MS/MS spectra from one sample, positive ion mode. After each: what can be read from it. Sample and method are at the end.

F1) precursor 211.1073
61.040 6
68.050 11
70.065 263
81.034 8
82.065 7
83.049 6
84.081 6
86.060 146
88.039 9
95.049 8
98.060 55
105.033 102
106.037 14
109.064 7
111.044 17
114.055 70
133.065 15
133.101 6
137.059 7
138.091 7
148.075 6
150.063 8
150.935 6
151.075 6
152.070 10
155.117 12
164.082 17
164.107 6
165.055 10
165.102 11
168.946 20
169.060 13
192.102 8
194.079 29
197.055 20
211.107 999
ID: [M+H]+ of C10H14N2O3; a weak lead is Cyclic-Pro-hyp, O=C1C2CC(O)CN2C(=O)C2CCCN12 or something close to it. Class: Carboxylic acids and derivatives. Confidence 0.57. Retention time: 61 s.
Possible structures for C10H14N2O3 [M+H]+ (probability): Cyclic-Pro-hyp, O=C1C2CC(O)CN2C(=O)C2CCCN12 (0.57); not listed (0.43)
Fragment ions: 211.107 = C10H15N2O3+ precursor; 169.060 = C7H9N2O3+ (loss of C3H6); 165.102 = C9H13N2O+ (loss of CH2O2); 155.117 = C8H15N2O+ (loss of C2O2); 133.065 = C9H9O+ (loss of CH6N2O2); 114.055 = C5H8NO2+ (loss of C5H7NO); 111.044 = C6H7O2+; 105.033 = C7H5O+; 98.060 = C5H8NO+; 86.060 = C4H8NO+; 70.065 = C4H8N+; 68.050 = C4H6N+

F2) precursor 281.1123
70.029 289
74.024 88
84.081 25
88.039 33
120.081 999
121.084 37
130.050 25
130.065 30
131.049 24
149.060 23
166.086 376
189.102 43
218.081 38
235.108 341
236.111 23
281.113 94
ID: Tentatively beta-aspartyl-phenylalanine, NC(CC(=O)NC(Cc1ccccc1)C(=O)O)C(=O)O (C13H16N2O5, [M+H]+). Confidence 0.62. Retention time: 62 s.
Possible structures for C13H16N2O5 [M+H]+ (probability): beta-aspartyl-phenylalanine, NC(CC(=O)NC(Cc1ccccc1)C(=O)O)C(=O)O (0.62); Asp-Phe, NC(CC(=O)O)C(=O)NC(Cc1ccccc1)C(=O)O (0.05); not listed (0.33)
Fragment ions: 281.113 = C13H17N2O5+ precursor; 235.108 = C12H15N2O3+ (loss of CH2O2); 189.102 = C11H13N2O+ (loss of C2H4O4); 166.086 = C9H12NO2+; 120.081 = C8H10N+; 74.024 = C2H4NO2+; 70.029 = C3H4NO+

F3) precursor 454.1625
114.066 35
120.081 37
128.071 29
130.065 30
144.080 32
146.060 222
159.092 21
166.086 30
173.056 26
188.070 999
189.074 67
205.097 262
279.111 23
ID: Formula candidates: C20H28N3O7S+ (score 0.16, explains 97%). Retention time: 62 s.

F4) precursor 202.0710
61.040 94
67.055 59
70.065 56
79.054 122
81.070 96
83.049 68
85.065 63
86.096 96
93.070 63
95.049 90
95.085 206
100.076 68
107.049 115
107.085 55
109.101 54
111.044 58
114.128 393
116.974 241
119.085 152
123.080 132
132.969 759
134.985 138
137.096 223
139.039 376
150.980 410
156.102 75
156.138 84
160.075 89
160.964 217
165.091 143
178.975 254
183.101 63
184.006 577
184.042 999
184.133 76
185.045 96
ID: Best ion formula, uncertain: C8H12NO5+. This ion alone may not settle the call. Much of the strong signal is not assigned to this ion. Retention time: 63 s.

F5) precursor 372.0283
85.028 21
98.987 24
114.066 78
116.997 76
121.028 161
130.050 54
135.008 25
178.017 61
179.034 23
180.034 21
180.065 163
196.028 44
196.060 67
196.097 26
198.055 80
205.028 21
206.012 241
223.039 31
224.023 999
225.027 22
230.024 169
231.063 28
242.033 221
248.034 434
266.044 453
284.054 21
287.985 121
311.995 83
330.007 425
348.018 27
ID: Small ions: 130.050 C5H8NO3+, 114.066 C4H8N3O+. Retention time: 63 s.

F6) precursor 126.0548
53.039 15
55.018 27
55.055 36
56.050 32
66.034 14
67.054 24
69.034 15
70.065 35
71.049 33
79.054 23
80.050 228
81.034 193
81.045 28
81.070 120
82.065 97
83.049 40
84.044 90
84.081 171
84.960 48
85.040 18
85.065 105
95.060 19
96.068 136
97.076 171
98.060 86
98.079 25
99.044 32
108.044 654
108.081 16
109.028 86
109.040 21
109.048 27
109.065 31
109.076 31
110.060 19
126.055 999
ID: C6H8NO2+; most likely C6H7NO2 as [M+H]+. No structure assigned. Confidence 0.87. Retention time: 64 s.
Fragment ions: 126.055 = C6H8NO2+ precursor; 109.028 = C6H5O2+ (loss of NH3); 108.044 = C6H6NO+ (loss of H2O); 99.044 = C5H7O2+ (loss of HCN); 98.060 = C5H8NO+ (loss of CO); 84.044 = C4H6NO+ (loss of C2H2O); 83.049 = C5H7O+ (loss of HNCO); 82.065 = C5H8N+ (loss of CO2); 81.034 = C5H5O+ (loss of CH3NO); 80.050 = C5H6N+ (loss of CH2O2); 71.049 = C4H7O+ (loss of C2HNO); 70.065 = C4H8N+ (loss of C2O2); 56.050 = C3H6N+ (loss of C3H2O2); 55.055 = C4H7+ (loss of C2HNO2); 55.018 = C3H3O+ (loss of C3H5NO)

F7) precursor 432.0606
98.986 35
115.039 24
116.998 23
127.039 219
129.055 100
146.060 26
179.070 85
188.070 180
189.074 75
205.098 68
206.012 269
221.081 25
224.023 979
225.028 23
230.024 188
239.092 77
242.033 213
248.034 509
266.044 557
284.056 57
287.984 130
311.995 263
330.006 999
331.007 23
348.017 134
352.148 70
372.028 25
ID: Small ions: 129.055 C6H9O3+, 127.039 C6H7O3+. Retention time: 64 s.

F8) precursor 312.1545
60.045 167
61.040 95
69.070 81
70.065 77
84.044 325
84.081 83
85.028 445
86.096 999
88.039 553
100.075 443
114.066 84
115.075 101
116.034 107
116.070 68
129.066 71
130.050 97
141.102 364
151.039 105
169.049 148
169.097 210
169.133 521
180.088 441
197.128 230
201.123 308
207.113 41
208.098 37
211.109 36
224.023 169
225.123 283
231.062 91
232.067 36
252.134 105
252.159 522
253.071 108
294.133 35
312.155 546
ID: Best ion formula, uncertain: C14H22N3O5+. This ion alone may not settle the call. Confidence 0.76. Retention time: 65 s.
Fragment ions: 312.155 = C14H22N3O5+ precursor; 252.134 = C12H18N3O3+ (loss of C2H4O2); 225.123 = C11H17N2O3+ (loss of C3H5NO2); 207.113 = C11H15N2O2+; 201.123 = C9H17N2O3+; 197.128 = C10H17N2O2+; 169.133 = C9H17N2O+; 169.097 = C8H13N2O2+; 169.049 = C8H9O4+; 151.039 = C8H7O3+; 141.102 = C7H13N2O+; 130.050 = C5H8NO3+; 129.066 = C5H9N2O2+; 116.070 = C5H10NO2+; 116.034 = C4H6NO3+; 115.075 = C6H11O2+; 114.066 = C4H8N3O+; 100.075 = C5H10NO+; 88.039 = C3H6NO2+; 86.096 = C5H12N+; 85.028 = C4H5O2+; 84.081 = C5H10N+; 84.044 = C4H6NO+; 70.065 = C4H8N+; 69.070 = C5H9+; 60.045 = C2H6NO+

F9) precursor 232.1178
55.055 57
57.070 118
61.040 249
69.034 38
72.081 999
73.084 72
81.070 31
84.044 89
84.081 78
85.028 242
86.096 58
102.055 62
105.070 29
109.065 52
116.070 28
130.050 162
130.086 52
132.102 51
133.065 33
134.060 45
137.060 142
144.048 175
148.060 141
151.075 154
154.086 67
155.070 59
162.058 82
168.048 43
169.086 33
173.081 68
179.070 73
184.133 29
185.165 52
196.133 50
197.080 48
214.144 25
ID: Best ion formula, uncertain: C10H18NO5+. Confidence 0.63. Retention time: 66 s.
Fragment ions: 197.080 = C10H13O4+ (loss of H2O + NH3); 179.070 = C10H11O3+ (loss of 2 H2O + NH3); 173.081 = C8H13O4+ (loss of C2H5NO); 155.070 = C8H11O3+ (loss of C2H7NO2); 154.086 = C8H12NO2+ (loss of C2H6O3); 151.075 = C9H11O2+ (loss of CH7NO3); 148.060 = C5H10NO4+ (loss of C5H8O); 137.060 = C8H9O2+ (loss of C2H9NO3); 134.060 = C8H8NO+ (loss of C2H10O4); 132.102 = C6H14NO2+; 130.086 = C6H12NO2+; 130.050 = C5H8NO3+; 109.065 = C7H9O+; 102.055 = C4H8NO2+; 86.096 = C5H12N+; 85.028 = C4H5O2+; 84.081 = C5H10N+; 84.044 = C4H6NO+; 72.081 = C4H10N+; 57.070 = C4H9+; 55.055 = C4H7+

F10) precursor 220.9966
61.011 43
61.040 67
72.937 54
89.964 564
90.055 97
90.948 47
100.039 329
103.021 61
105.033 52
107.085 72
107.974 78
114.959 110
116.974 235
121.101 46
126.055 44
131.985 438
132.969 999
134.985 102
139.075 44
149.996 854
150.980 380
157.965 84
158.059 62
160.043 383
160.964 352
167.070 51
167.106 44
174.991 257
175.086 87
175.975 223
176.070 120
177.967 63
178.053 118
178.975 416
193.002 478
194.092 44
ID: Likely inorganic or metal-containing ion. Confidence 0.80. Retention time: 66 s.

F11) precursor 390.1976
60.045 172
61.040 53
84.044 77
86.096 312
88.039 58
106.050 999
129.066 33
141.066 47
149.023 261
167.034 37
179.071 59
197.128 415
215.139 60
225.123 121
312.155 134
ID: Small ions: 106.050 C3H8NO3+, 88.039 C3H6NO2+, 86.096 C5H12N+, 84.044 C4H6NO+, 60.045 C2H6NO+. Retention time: 66 s.

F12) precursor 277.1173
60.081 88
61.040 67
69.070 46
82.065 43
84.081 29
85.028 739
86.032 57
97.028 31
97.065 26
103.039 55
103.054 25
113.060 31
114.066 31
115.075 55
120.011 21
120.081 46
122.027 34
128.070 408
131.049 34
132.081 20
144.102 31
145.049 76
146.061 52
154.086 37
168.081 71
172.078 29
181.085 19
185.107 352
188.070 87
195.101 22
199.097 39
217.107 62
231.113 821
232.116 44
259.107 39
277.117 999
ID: Best ion formula, uncertain: C14H17N2O4+. A better scan would help confirm this. Confidence 0.77. Retention time: 67 s.
Fragment ions: 277.117 = C14H17N2O4+ precursor; 259.107 = C14H15N2O3+ (loss of H2O); 231.113 = C13H15N2O2+ (loss of CH2O2); 199.097 = C10H15O4+ (loss of C4H2N2); 188.070 = C11H10NO2+ (loss of C3H7NO2); 185.107 = C12H13N2+ (loss of C2H4O4); 168.081 = C12H10N+; 154.086 = C8H12NO2+; 146.061 = C9H8NO+; 145.049 = C6H9O4+; 131.049 = C9H7O+; 128.070 = C6H10NO2+; 120.081 = C8H10N+; 115.075 = C6H11O2+; 103.039 = C4H7O3+; 85.028 = C4H5O2+; 82.065 = C5H8N+; 69.070 = C5H9+; 60.081 = C3H10N+

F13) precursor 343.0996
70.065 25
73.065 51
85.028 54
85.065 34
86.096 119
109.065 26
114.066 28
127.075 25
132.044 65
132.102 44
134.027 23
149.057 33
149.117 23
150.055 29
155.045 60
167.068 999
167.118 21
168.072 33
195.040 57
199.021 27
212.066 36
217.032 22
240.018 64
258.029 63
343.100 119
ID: Losses from the precursor: C6H8O6 to 167.068. Small ions: 155.045 C6H7N2O3+, 86.096 C5H12N+, 85.028 C4H5O2+, 73.065 C4H9O+. Retention time: 67 s.

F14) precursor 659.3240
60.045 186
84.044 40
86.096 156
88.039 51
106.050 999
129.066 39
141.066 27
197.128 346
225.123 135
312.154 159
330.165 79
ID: Best ion formula, uncertain: C28H47N6O12+. Confidence 0.89. Retention time: 68 s.
Possible structures for C14H23N3O6 [2M+H]+ (probability): CC(C)CC(NC(=O)C1CCC(=O)N1)C(=O)NC(CO)C(=O)O (in silico) (0.20); not listed (0.80)
Fragment ions: 330.165 = C14H24N3O6+; 312.154 = C14H22N3O5+; 225.123 = C11H17N2O3+; 197.128 = C10H17N2O2+; 106.050 = C3H8NO3+; 88.039 = C3H6NO2+; 86.096 = C5H12N+; 84.044 = C4H6NO+; 60.045 = C2H6NO+

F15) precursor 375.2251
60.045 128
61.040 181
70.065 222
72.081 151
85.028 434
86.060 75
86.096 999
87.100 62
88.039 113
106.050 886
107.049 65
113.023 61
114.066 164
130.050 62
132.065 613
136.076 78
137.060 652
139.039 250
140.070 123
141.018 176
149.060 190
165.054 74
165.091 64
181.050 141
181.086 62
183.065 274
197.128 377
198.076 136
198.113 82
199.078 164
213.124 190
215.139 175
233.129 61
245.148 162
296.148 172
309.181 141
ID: Small ions: 165.091 C10H13O2+, 140.070 C7H10NO2+, 136.076 C8H10NO+, 132.065 C5H10NO3+, 130.050 C5H8NO3+, 114.066 C4H8N3O+, 113.023 C5H5O3+, 106.050 C3H8NO3+, 88.039 C3H6NO2+, 86.096 C5H12N+, 86.060 C4H8NO+, 85.028 C4H5O2+, 72.081 C4H10N+, 70.065 C4H8N+, 60.045 C2H6NO+. Retention time: 68 s.

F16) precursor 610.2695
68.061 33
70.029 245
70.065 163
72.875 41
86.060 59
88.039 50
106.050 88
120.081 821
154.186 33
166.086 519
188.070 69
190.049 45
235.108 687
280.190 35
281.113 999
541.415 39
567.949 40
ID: C27H40N5O11+; most likely C27H39N5O11 as [M+H]+. No structure assigned. Confidence 0.86. Retention time: 68 s.
Fragment ions: 281.113 = C13H17N2O5+; 235.108 = C12H15N2O3+; 190.049 = C10H8NO3+; 188.070 = C11H10NO2+; 166.086 = C9H12NO2+; 120.081 = C8H10N+; 106.050 = C3H8NO3+; 88.039 = C3H6NO2+; 86.060 = C4H8NO+; 70.065 = C4H8N+; 70.029 = C3H4NO+

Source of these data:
Organism or sample type: Homo sapiens
Instrument: Q Exactive
Sample: method: C18 RP-UHPLC, positive mode, Q Exactive; clinical group: no diabetes, overweight; material: urine
Project: IIN - Seed Urine Data
MassIVE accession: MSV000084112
